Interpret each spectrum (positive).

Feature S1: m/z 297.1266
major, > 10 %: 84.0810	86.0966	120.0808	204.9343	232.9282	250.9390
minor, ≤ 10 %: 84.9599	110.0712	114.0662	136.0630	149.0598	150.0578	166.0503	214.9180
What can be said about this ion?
Tentatively H-Phe-Met-OH, CSCCC(NC(=O)C(N)Cc1ccccc1)C(=O)O or a related isomer (C14H20N2O3S, [M+H]+). RT 2.1 min.
Annotated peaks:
- 84.0810: C5H10N+
- 86.0966: C5H12N+
- 120.0808: C8H10N+
- 149.0598: C9H9O2+
- 150.0578: C5H12NO2S+
- 166.0503: C8H8NO3+
Possible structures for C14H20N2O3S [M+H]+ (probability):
- H-Phe-Met-OH, CSCCC(NC(=O)C(N)Cc1ccccc1)C(=O)O 0.70
- not listed 0.30

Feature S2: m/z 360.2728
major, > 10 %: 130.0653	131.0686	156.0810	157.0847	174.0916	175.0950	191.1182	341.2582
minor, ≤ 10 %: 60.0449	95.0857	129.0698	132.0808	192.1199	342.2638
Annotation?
Ion formula probably C19H38NO5+. This scan alone may not settle the call. RT 6.1 min.
Annotated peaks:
- 95.0857: C7H11+
- 156.0810: C11H10N+
- 174.0916: C11H12NO+
- 342.2638: C19H36NO4+

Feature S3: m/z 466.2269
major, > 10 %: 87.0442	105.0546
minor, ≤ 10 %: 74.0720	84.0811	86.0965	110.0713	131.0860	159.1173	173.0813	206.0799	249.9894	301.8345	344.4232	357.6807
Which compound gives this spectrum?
Ion C20H36NO11+, likely [M+NH4]+ of C20H32O11; structure open. RT 3.9 min.
Annotated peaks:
- 87.0442: C4H7O2+
- 105.0546: C4H9O3+
- 173.0813: C8H13O4+
Possible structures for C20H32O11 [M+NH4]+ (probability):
- CC(O)CC(=O)OC(C)CC(=O)OC(C)CC(=O)OC(C)CC(=O)OC(C)CC(=O)O 0.46
- not listed 0.54

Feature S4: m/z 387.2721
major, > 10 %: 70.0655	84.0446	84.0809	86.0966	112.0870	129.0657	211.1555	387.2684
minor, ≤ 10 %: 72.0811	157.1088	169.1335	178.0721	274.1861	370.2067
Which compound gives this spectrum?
Low-mass fragments fit 169.1335 C9H17N2O+, 129.0657 C5H9N2O2+, 112.0870 C5H10N3+, 86.0966 C5H12N+, 84.0809 C5H10N+, 84.0446 C4H6NO+, 72.0811 C4H10N+, 70.0655 C4H8N+. Commonly read as 86.0966 (leucine or isoleucine immonium), 84.0809 (lysine or pipecolate immonium), 84.0446 (glutamate or glutamine fragment), though other structures fit. Tentative formulas, best first: C17H35N6O4+ 0.11. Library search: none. RT 0.7 min.

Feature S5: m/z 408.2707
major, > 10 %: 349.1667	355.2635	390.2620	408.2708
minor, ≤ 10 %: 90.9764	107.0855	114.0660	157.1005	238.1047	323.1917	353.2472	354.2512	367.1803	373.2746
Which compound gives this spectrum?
Low-mass fragments fit 114.0660 C4H8N3O+, 107.0855 C8H11+. No confident formula. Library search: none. RT 4.7 min.

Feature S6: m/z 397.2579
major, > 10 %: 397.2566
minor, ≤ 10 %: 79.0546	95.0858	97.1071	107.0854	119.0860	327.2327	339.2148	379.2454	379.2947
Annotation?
Ion formula probably C22H37O6+. RT 4.5 min.

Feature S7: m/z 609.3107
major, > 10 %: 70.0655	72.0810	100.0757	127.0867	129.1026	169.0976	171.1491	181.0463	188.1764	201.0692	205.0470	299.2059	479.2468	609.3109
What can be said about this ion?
Low-mass fragments fit 171.1491 C9H19N2O+, 169.0976 C8H13N2O2+, 129.1026 C6H13N2O+, 127.0867 C6H11N2O+, 100.0757 C5H10NO+, 72.0810 C4H10N+, 70.0655 C4H8N+. Commonly read as 70.0655 (proline immonium), though other structures fit. No confident formula. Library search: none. RT 2.2 min.

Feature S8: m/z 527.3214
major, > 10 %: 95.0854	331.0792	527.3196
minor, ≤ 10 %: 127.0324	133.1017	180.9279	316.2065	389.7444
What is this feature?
Low-mass fragments fit 133.1017 C10H13+, 95.0854 C7H11+. No confident formula. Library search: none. RT 4.3 min.

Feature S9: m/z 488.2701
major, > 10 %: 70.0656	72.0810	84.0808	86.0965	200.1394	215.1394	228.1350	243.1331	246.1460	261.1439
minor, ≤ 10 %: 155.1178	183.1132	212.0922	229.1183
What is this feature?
Ion C21H38N5O8+, likely [M+H]+ of C21H37N5O8; structure open. RT 2.4 min.
Annotated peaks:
- 70.0656: C4H8N+
- 72.0810: C4H10N+
- 84.0808: C5H10N+
- 86.0965: C5H12N+
- 155.1178: C8H15N2O+
- 183.1132: C9H15N2O2+
- 200.1394: C9H18N3O2+
- 215.1394: C10H19N2O3+
- 228.1350: C10H18N3O3+
- 229.1183: C10H17N2O4+
- 261.1439: C11H21N2O5+

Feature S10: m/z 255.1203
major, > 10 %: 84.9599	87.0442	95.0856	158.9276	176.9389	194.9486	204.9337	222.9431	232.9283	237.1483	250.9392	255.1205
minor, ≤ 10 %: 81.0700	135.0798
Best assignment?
Reads as inorganic or metal-containing ion. RT 3.2 min.

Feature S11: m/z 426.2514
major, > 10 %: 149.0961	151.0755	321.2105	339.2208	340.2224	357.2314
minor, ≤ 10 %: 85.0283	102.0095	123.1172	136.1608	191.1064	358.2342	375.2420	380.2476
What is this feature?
Low-mass fragments fit 149.0961 C10H13O+. Tentative formulas, best first: C21H37N3O4P+ 0.17. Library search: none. RT 6.9 min.

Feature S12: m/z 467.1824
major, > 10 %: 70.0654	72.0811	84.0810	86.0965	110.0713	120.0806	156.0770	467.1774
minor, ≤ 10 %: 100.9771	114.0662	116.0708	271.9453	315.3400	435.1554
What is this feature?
Losses from the precursor: CH4O to 435.1554. Low-mass fragments fit 156.0770 C6H10N3O2+, 120.0806 C8H10N+, 116.0708 C5H10NO2+, 114.0662 C4H8N3O+, 110.0713 C5H8N3+, 86.0965 C5H12N+, 84.0810 C5H10N+, 72.0811 C4H10N+, 70.0654 C4H8N+. Commonly read as 120.0806 (phenylalanine immonium), 110.0713 (histidine immonium), 86.0965 (leucine or isoleucine immonium), though other structures fit. No confident formula. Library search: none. RT 3.1 min.

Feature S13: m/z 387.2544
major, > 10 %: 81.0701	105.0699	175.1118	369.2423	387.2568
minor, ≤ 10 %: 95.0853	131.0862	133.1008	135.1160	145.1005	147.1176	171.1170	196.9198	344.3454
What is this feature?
Tentative formulas, best first: C24H35O4+ 0.78. Assuming C24H35O4+: assigned ions: 369.2423 C24H33O3+, 175.1118 C12H15O+, 171.1170 C13H15+, 147.1176 C11H15+, 145.1005 C11H13+, 135.1160 C10H15+, 133.1008 C10H13+, 131.0862 C10H11+, 105.0699 C8H9+, 95.0853 C7H11+, 81.0701 C6H9+. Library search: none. RT 4.8 min.

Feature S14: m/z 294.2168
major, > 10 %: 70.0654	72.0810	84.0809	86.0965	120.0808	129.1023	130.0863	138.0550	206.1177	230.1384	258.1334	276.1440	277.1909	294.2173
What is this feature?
Ion formula probably C16H28N3O2+. This scan alone may not settle the call. RT 0.4 min.
Annotated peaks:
- 70.0654: C4H8N+
- 72.0810: C4H10N+
- 84.0809: C5H10N+
- 86.0965: C5H12N+
- 120.0808: C8H10N+
- 129.1023: C6H13N2O+
- 130.0863: C6H12NO2+
- 138.0550: C7H8NO2+
- 206.1177: C12H16NO2+
- 277.1909: C16H25N2O2+
- 294.2173: C16H28N3O2+ (precursor)

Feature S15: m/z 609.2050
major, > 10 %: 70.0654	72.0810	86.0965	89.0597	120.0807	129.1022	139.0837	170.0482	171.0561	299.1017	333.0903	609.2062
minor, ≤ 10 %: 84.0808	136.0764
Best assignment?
Low-mass fragments fit 136.0764 C8H10NO+, 129.1022 C6H13N2O+, 120.0807 C8H10N+, 89.0597 C4H9O2+, 86.0965 C5H12N+, 84.0808 C5H10N+, 72.0810 C4H10N+, 70.0654 C4H8N+. Commonly read as 86.0965 (leucine or isoleucine immonium), 70.0654 (proline immonium), though other structures fit. No confident formula. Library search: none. RT 3.1 min.

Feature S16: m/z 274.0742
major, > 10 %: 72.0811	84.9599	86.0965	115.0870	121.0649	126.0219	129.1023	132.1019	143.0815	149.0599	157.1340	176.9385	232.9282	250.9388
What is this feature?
Ion formula probably C11H16NO5S+. The call may need more than this one scan. RT 0.8 min.
Annotated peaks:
- 72.0811: C4H10N+
- 86.0965: C5H12N+
- 121.0649: C8H9O+
- 126.0219: C2H8NO3S+
- 149.0599: C9H9O2+
Possible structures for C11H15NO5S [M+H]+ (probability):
- O=C(CCc1cccc(O)c1)NCCS(=O)(=O)O (in silico) 0.14
- not listed 0.86
